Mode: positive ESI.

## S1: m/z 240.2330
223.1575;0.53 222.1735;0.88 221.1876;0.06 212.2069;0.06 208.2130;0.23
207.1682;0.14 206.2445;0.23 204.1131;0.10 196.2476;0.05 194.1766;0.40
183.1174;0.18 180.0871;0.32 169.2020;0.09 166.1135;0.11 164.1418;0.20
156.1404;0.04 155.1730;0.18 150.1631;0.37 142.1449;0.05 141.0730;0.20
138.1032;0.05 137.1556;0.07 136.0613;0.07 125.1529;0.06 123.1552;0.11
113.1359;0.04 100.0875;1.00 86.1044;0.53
Tentative composition C15H30NO+. A better scan would help confirm this. Much of the strong signal is not assigned to this ion. It comes off at 26.5 min.

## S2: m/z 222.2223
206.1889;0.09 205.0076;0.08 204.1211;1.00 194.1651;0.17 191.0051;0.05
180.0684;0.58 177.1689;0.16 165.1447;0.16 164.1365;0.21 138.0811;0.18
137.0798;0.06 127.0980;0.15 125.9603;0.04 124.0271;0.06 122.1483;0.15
Tentative composition C15H28N+. Another ion of the same compound would help confirm this. Much of the strong signal is not assigned to this ion. It comes off at 26.3 min.

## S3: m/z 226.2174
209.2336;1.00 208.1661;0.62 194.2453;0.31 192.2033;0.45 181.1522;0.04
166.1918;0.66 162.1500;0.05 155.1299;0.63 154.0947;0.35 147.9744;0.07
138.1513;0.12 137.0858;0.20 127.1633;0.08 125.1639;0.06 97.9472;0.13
Tentative composition C14H28NO+. A better scan would help confirm this. Much of the strong signal is not assigned to this ion. It comes off at 26.4 min.

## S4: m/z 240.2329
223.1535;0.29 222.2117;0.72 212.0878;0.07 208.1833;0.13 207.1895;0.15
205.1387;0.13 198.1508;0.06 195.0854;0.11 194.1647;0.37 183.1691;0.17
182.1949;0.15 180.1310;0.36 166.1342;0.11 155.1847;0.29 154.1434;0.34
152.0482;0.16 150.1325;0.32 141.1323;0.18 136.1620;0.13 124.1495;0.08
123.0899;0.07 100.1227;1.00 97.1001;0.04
Tentative composition C15H30NO+. A better scan would help confirm this. Much of the strong signal is not assigned to this ion. It comes off at 26.3 min.

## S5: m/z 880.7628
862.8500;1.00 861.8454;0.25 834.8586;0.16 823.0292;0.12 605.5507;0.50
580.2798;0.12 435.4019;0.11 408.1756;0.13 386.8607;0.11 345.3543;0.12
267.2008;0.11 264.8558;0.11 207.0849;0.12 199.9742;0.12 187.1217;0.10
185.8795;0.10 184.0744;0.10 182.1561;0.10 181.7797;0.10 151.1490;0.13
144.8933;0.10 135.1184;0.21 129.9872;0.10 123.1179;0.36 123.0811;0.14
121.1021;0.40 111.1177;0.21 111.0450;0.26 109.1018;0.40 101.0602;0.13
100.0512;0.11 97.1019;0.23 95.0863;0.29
By mass alone: 151.1490 C11H19+, 123.1179 C9H15+, 123.0811 C8H11O+, 121.1021 C9H13+, 111.1177 C8H15+, 111.0450 C6H7O2+, 109.1018 C8H13+, 101.0602 C5H9O2+, 97.1019 C7H13+, 95.0863 C7H11+. It comes off at 26.5 min.

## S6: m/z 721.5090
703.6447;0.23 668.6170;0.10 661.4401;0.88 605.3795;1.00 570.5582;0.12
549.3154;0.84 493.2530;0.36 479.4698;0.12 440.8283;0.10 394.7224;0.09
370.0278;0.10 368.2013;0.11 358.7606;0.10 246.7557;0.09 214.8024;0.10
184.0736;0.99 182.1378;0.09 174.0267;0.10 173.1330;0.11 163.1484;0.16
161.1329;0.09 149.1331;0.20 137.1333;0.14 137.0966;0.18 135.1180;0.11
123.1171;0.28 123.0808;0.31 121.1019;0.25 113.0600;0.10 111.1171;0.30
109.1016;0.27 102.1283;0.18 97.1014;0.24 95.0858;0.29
By mass alone: 173.1330 C13H17+, 163.1484 C12H19+, 161.1329 C12H17+, 149.1331 C11H17+, 137.1333 C10H17+, 137.0966 C9H13O+, 123.1171 C9H15+, 123.0808 C8H11O+, 121.1019 C9H13+, 113.0600 C6H9O2+, 111.1171 C8H15+, 109.1016 C8H13+, 102.1283 C6H16N+, 97.1014 C7H13+, 95.0858 C7H11+. It comes off at 26.4 min.

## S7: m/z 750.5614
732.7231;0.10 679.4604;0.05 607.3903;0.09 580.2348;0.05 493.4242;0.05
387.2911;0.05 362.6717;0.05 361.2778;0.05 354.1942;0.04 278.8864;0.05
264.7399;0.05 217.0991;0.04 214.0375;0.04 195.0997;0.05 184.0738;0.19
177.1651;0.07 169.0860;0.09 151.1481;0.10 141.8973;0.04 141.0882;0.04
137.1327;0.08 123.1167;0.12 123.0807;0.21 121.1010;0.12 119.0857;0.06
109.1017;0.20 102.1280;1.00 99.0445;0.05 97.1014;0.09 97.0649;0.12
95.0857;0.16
By mass alone: 151.1481 C11H19+, 137.1327 C10H17+, 123.1167 C9H15+, 123.0807 C8H11O+, 121.1010 C9H13+, 119.0857 C9H11+, 109.1017 C8H13+, 102.1280 C6H16N+, 97.1014 C7H13+, 97.0649 C6H9O+, 95.0857 C7H11+. It comes off at 26.5 min.

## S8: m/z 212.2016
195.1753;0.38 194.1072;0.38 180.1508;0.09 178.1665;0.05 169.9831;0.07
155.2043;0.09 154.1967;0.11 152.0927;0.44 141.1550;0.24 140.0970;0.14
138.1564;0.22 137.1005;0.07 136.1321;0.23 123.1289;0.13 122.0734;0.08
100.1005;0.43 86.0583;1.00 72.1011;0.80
Tentative composition C13H26NO+. Much of the strong signal is not assigned to this ion. It comes off at 26.4 min.

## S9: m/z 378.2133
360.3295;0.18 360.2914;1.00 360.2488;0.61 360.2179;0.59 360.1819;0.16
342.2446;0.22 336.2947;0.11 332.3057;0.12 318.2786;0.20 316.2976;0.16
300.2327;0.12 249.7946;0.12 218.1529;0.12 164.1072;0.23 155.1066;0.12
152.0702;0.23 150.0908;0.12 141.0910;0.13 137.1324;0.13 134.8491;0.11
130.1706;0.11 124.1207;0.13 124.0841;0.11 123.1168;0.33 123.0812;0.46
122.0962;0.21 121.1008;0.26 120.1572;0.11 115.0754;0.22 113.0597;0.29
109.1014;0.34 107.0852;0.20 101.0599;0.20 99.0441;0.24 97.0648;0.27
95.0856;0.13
Tentative composition C17H32NO8+. This spectrum alone may not be enough to confirm it. It comes off at 26.4 min.

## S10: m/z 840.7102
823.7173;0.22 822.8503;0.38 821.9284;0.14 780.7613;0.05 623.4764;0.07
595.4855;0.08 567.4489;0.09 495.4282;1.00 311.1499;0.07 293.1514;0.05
Tentative composition C53H94NO6+. It comes off at 26.5 min.
Peak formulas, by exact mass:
- 311.1499 = C16H23O6+

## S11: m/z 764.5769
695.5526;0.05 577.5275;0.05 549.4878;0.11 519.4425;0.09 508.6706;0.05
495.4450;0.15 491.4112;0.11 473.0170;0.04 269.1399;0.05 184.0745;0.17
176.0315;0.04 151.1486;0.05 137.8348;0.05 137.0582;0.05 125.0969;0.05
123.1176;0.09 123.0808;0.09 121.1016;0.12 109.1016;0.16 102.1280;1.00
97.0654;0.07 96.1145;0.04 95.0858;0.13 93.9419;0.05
By mass alone: 151.1486 C11H19+, 123.1176 C9H15+, 123.0808 C8H11O+, 121.1016 C9H13+, 109.1016 C8H13+, 102.1280 C6H16N+, 97.0654 C6H9O+, 95.0858 C7H11+. It comes off at 26.5 min.

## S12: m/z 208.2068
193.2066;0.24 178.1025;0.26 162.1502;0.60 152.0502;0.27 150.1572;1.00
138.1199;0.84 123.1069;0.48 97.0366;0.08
Tentative composition C14H26N+. A better scan would help confirm this. Much of the strong signal is not assigned to this ion. It comes off at 26.4 min.

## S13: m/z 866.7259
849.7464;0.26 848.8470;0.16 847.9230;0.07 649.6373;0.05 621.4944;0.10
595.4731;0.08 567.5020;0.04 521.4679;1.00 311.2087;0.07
The ion is C55H96NO6+. It comes off at 26.4 min.

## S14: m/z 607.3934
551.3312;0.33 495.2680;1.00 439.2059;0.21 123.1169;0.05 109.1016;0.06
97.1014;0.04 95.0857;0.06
Ion C38H56O4P+, likely [M+H]+ of C38H55O4P; structure open. It comes off at 26.3 min.
Candidates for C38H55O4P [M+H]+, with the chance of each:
- CC(C)(C)c1ccc(OP(=O)(Oc2ccc(C(C)(C)C)cc2C(C)(C)C)Oc2ccc(C(C)(C)C)cc2C(C)(C)C)cc1 (in silico) (15%)
- (2-tert-butylphenyl) bis(2,4-ditert-butylphenyl) phosphate, CC(C)(C)c1ccc(OP(=O)(Oc2ccccc2C(C)(C)C)Oc2ccc(C(C)(C)C)cc2C(C)(C)C)c(C(C)(C)C)c1 (6%)
- other (79%)
Peak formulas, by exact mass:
- 551.3312 = C34H48O4P+ loss of C4H8
- 495.2680 = C30H40O4P+ loss of C8H16
- 439.2059 = C26H32O4P+ loss of C12H24
- 123.1169 = C9H15+
- 109.1016 = C8H13+
- 97.1014 = C7H13+
- 95.0857 = C7H11+

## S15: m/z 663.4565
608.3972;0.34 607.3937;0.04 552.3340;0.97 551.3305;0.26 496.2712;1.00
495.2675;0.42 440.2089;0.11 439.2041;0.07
Likely Tris(2,4-di-tert-butylphenyl)phosphate, CC(C)(C)c1ccc(OP(=O)(Oc2ccc(C(C)(C)C)cc2C(C)(C)C)Oc2ccc(C(C)(C)C)cc2C(C)(C)C)c(C(C)(C)C)c1 (C42H63O4P, [M+H]+). It comes off at 26.4 min.

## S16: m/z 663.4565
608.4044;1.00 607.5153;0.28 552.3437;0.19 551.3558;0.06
The ion is C42H64O4P+. A better scan would help confirm this. It comes off at 26.4 min.

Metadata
Sample origin: Homo sapiens
Acquired on: LTQ Orbitrap Velos
Treatment: SARS-CoV-2 infection (USA-WA1/2020)
Material: cells
Time: 24 h
Strain: HEK293T-ACE2
Title: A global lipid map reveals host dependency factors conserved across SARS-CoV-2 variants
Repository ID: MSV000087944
